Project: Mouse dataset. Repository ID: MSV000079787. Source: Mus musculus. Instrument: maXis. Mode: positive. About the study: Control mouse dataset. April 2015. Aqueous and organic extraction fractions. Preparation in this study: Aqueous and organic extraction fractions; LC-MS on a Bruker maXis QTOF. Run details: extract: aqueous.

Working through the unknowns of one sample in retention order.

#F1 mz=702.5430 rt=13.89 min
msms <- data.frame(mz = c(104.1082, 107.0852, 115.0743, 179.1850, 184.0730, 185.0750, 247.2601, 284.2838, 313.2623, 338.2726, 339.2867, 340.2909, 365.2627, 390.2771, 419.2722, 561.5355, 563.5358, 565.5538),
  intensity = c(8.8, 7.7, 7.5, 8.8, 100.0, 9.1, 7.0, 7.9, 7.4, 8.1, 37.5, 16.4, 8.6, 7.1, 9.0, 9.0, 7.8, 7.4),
  ann = c(NA, "C8H11+", "C6H11O2+", NA, "C5H15NO4P+", NA, NA, NA, NA, NA, "C21H39O3+", NA, NA, "C20H41NO4P+", NA, "C34H74O3P+", "C37H71O3+", "C37H73O3+"))
What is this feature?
Ion formula probably C39H77NO7P+. Likely class: Glycerophospholipids. Estimated probability 0.76.

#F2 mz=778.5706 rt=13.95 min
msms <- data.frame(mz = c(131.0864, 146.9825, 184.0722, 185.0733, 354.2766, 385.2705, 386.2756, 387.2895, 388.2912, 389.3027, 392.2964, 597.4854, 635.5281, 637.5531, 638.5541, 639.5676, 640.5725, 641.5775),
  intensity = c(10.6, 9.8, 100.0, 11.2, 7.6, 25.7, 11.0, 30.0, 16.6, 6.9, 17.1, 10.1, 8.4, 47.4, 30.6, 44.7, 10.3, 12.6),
  ann = c(NA, "C4H4O4P+", "C5H15NO4P+", NA, NA, NA, NA, "C25H39O3+", NA, "C25H41O3+", NA, NA, NA, "C43H73O3+", NA, "C43H75O3+", NA, NA))
Identity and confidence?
Ion formula probably C45H81NO7P+. Likely class: Glycerophospholipids. Estimated probability 0.86.

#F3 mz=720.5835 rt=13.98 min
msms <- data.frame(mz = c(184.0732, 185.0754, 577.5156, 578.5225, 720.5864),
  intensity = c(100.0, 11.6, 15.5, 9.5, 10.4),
  ann = c("C5H15NO4P+", NA, "C37H69O4+", "C33H73NO4P+", NA))
Annotation?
A weak lead: PC O-32:0, C40H82NO7P, [M+H]+. Estimated probability 0.56.

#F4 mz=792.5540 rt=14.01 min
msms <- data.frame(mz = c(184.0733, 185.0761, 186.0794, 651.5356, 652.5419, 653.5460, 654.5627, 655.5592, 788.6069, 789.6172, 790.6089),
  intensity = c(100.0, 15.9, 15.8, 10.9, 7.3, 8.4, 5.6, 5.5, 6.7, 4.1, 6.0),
  ann = c("C5H15NO4P+", NA, NA, "C43H71O4+", "C39H75NO4P+", "C43H73O4+", NA, NA, NA, NA, NA))
What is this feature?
Composition C45H79NO8P+; not identified further. Likely class: Glycerophospholipids. This scan alone may not settle the call. Estimated probability 0.93.

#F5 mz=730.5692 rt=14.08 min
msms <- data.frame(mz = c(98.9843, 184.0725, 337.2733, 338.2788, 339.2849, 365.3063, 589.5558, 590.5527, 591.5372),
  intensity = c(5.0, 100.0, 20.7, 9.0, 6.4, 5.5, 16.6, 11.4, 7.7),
  ann = c("H4O4P+", "C5H15NO4P+", "C21H37O3+", NA, NA, NA, "C39H73O3+", NA, NA))
Identity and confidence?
Ion formula probably C41H81NO7P+. Likely class: Glycerophospholipids. Estimated probability 0.76.

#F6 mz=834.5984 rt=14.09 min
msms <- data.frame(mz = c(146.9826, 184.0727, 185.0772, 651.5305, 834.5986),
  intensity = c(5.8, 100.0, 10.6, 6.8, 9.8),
  ann = c("C4H4O4P+", "C5H15NO4P+", NA, NA, "C48H85NO8P+ (precursor)"))
Which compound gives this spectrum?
Ion C48H85NO8P+, likely [M+H]+ of C48H84NO8P; structure open. Likely class: Glycerophospholipids. Estimated probability 0.99.

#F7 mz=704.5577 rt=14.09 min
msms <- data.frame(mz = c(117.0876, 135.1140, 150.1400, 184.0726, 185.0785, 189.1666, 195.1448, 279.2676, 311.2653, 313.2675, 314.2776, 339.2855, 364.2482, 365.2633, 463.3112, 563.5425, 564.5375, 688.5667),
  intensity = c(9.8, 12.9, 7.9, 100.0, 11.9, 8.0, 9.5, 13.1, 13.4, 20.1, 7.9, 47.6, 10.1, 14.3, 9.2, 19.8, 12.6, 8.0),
  ann = c(NA, NA, NA, "C5H15NO4P+", NA, NA, NA, "C19H35O+", NA, NA, NA, "C21H39O3+", "C21H34NO4+", NA, NA, NA, NA, NA))
What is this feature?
Ion formula probably C39H79NO7P+. Likely class: Glycerophospholipids. This scan alone may not settle the call. Estimated probability 0.82.

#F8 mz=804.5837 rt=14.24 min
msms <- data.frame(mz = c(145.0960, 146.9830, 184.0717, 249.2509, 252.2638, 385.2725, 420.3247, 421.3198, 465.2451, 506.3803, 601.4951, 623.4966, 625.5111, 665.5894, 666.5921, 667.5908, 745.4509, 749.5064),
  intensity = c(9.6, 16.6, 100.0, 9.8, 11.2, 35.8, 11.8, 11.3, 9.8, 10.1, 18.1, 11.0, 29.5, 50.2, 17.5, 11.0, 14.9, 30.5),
  ann = c(NA, "C4H4O4P+", "C5H15NO4P+", NA, NA, NA, NA, NA, NA, NA, "C35H70O5P+", NA, NA, NA, NA, NA, NA, NA))
Annotation?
Ion formula probably C47H83NO7P+. This scan alone may not settle the call. Estimated probability 0.77.

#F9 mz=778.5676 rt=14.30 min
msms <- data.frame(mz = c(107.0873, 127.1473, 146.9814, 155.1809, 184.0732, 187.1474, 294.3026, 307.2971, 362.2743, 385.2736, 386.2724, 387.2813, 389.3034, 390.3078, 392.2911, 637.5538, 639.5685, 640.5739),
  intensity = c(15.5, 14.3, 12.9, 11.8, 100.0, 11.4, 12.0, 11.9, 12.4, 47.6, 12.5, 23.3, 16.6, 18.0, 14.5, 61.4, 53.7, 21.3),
  ann = c(NA, "C9H19+", NA, NA, "C5H15NO4P+", "C14H19+", NA, "C21H39O+", NA, "C25H37O3+", NA, NA, "C25H41O3+", NA, NA, "C43H73O3+", "C43H75O3+", NA))
Best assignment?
Ion formula probably C45H81NO7P+. This scan alone may not settle the call. Estimated probability 0.69.

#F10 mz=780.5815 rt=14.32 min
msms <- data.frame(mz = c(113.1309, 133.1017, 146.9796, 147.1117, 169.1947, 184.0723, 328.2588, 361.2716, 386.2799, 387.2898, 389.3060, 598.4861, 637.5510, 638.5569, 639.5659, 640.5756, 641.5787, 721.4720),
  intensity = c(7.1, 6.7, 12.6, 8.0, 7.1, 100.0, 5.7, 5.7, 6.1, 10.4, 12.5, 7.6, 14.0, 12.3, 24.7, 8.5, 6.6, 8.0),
  ann = c("C8H17+", "C10H13+", NA, NA, "C12H25+", "C5H15NO4P+", NA, "C23H37O3+", NA, NA, NA, NA, NA, "C39H77NO3P+", "C43H75O3+", "C39H79NO3P+", NA, NA))
What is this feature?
Ion formula probably C45H83NO7P+. This scan alone may not settle the call. Estimated probability 0.70.

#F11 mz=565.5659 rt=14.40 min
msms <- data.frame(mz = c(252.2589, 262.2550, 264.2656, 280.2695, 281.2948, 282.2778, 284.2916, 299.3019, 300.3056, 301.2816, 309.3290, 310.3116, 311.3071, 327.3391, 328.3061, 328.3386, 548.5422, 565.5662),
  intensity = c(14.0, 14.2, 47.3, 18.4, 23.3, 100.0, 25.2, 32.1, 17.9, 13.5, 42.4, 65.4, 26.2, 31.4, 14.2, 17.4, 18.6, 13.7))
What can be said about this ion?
Composition C36H73N2O2+; not identified further. This scan alone may not settle the call.

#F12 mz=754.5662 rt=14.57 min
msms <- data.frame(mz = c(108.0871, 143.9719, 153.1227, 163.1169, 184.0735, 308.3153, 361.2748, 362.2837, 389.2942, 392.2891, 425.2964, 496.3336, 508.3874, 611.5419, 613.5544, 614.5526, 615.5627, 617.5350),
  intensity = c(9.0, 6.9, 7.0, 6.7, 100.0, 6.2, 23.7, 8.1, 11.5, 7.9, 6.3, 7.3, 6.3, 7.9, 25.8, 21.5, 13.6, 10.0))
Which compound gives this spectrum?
No confident formula. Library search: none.

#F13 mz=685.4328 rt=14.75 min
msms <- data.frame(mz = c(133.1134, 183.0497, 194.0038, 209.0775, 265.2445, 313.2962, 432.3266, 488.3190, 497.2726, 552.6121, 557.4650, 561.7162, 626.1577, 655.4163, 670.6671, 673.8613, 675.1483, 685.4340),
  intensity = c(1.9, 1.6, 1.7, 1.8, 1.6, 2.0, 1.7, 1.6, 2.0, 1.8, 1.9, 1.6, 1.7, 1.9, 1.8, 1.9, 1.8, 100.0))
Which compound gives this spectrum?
Composition C42H63NaO4P+; not identified further. This ion alone may not settle the call.

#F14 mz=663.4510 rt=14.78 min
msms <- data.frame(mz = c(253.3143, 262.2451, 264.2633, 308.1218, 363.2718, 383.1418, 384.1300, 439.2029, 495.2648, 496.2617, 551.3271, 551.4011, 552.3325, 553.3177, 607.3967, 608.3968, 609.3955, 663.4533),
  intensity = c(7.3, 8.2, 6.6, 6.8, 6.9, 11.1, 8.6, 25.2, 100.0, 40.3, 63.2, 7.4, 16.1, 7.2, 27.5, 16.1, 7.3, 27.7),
  ann = c(NA, NA, NA, NA, NA, "C22H24O4P+", NA, "C26H32O4P+", "C30H40O4P+", NA, "C34H48O4P+", NA, NA, NA, NA, "C38H57O4P+•", NA, "C42H64O4P+ (precursor)"))
Best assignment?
Ion C42H64O4P+, likely [M+H]+ of C42H63O4P; structure open. This scan alone may not settle the call. Estimated probability 0.82.
Candidates for C42H63O4P [M+H]+, with the chance of each: Tris(2,4-di-tert-butylphenyl)phosphate, CC(C)(C)c1ccc(OP(=O)(Oc2ccc(C(C)(C)C)cc2C(C)(C)C)Oc2ccc(C(C)(C)C)cc2C(C)(C)C)c(C(C)(C)C)c1: 0.33; tris(2,6-ditert-butylphenyl) phosphate, CC(C)(C)c1cccc(C(C)(C)C)c1OP(=O)(Oc1c(C(C)(C)C)cccc1C(C)(C)C)Oc1c(C(C)(C)C)cccc1C(C)(C)C: 0.04; tris(2,5-ditert-butylphenyl) phosphate, CC(C)(C)c1ccc(C(C)(C)C)c(OP(=O)(Oc2cc(C(C)(C)C)ccc2C(C)(C)C)Oc2cc(C(C)(C)C)ccc2C(C)(C)C)c1: 0.03; not listed: 0.60

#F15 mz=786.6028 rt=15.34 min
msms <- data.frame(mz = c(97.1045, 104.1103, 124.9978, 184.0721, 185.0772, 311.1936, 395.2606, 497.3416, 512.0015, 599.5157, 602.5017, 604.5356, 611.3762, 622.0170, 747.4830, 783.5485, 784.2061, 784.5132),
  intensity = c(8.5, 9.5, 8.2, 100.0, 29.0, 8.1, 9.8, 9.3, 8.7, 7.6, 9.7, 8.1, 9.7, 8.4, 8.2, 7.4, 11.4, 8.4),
  ann = c(NA, NA, NA, "C5H15NO4P+", NA, NA, NA, NA, NA, "C36H72O4P+", NA, "C35H75NO4P+", NA, NA, NA, NA, NA, NA))
Which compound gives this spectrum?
Ion formula probably C44H85NO8P+. Likely class: Glycerophospholipids. Estimated probability 0.80.
